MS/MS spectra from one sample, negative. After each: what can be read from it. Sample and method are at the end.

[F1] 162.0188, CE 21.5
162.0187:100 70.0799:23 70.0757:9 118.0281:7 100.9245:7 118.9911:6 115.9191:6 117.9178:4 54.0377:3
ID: Likely inorganic or metal-containing ion. A better scan would help confirm this. The spectrum may be mixed. Eluted at 27.4 min.

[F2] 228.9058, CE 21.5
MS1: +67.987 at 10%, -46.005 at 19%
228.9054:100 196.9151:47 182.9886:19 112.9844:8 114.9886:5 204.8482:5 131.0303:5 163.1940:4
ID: Likely inorganic or metal-containing ion. Eluted at 27.4 min.

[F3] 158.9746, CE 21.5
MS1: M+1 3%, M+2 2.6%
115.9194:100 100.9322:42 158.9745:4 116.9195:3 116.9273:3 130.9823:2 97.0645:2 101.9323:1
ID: Likely inorganic or metal-containing ion. Eluted at 27.5 min.

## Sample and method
Sample origin: Solanum lycopersicum
Instrument: Thermo Q Exactive Plus Orbitrap
Preparation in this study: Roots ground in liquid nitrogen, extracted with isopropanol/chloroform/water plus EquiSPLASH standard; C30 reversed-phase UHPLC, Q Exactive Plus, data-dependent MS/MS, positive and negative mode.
This injection: strain: Moneymaker; material: roots; extract: isopropanol/chloroform/methanol lipid extraction; treatment: control (no waterlogging); method: C30 reversed phase, negative mode
Study: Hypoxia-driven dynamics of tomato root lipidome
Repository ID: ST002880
